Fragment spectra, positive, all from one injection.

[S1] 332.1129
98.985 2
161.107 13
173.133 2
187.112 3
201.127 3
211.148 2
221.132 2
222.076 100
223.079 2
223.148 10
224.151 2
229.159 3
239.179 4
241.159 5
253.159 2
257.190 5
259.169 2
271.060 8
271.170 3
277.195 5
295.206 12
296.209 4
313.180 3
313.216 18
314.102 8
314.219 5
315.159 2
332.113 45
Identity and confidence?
Ion C17H18NO6+, likely [M+H]+ of C17H17NO6; structure open. Estimated probability 0.80. Retention time: 31.6 min.

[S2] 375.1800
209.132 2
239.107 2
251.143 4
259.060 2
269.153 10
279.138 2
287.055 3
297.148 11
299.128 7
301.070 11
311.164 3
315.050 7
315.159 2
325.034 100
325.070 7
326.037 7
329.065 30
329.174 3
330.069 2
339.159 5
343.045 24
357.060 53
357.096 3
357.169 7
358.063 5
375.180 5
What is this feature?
Ion C21H27O6+, likely [M+H]+ of C21H26O6; structure open. Much of the strong signal is not assigned to this ion. Retention time: 31.7 min.

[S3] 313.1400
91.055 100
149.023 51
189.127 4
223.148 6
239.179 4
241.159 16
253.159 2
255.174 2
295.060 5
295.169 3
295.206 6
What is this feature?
Tentative composition C14H21N2O6+. Another ion of the same compound would help confirm this. Estimated probability 0.62. Retention time: 31.7 min.

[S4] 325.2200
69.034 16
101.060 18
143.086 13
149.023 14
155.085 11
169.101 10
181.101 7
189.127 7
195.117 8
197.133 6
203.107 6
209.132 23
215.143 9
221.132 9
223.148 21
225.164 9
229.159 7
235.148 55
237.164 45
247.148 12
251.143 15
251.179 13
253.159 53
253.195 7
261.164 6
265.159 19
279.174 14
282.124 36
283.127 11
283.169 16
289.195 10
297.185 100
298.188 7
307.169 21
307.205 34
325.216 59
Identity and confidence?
Low-mass fragments fit 101.060 C5H9O2+, 69.034 C4H5O+. Retention time: 31.8 min.

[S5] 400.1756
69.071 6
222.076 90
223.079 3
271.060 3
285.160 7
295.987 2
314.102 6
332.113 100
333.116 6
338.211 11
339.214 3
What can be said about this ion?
Mass differences fit C5H8 to 332.113. Ion C22H26NO6+, likely [M+H]+ of C22H25NO6; structure open. Estimated probability 0.74. Retention time: 31.8 min.

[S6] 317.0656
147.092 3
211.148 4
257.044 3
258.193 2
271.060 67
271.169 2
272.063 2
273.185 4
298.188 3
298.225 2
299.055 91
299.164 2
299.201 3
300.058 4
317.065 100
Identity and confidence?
Mass differences fit H2O to 299.055, CH2O2 to 271.060. Tentative composition C16H13O7+. This spectrum alone may not be enough to confirm it. Estimated probability 0.71. Retention time: 31.9 min.

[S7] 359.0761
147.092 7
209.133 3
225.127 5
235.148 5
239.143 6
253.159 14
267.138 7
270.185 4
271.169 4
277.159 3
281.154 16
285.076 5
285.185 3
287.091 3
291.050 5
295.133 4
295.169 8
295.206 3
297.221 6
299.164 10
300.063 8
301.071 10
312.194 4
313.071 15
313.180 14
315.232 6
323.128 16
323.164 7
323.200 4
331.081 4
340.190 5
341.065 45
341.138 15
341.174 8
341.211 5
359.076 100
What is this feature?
Mass differences fit H2O to 341.065, CH2O2 to 313.071, C2H2O3 to 285.076. Tentative composition C18H15O8+. Retention time: 31.9 min.

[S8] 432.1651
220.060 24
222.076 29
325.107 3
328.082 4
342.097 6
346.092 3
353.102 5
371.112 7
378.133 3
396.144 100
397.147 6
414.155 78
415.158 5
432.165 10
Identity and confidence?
Mass differences fit H2O to 414.155, 2 H2O to 396.144. Ion C22H26NO8+, likely [M+H]+ of C22H25NO8; structure open. Estimated probability 0.86. Retention time: 31.9 min.

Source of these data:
Species: Aspergillus nidulans
Instrument: Q Exactive
Preparation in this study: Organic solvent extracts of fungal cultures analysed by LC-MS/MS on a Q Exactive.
Study design: Aspergillus nidulans wild type is compared with a strain in which the histone deacetylase RpdA is knocked down, to see how HDAC loss changes the secondary metabolome. Three biological replicates of each strain were extracted with organic solvent.
Extract: organic solvent extract
Strain: FGSC A4
Genotype: wild type
Data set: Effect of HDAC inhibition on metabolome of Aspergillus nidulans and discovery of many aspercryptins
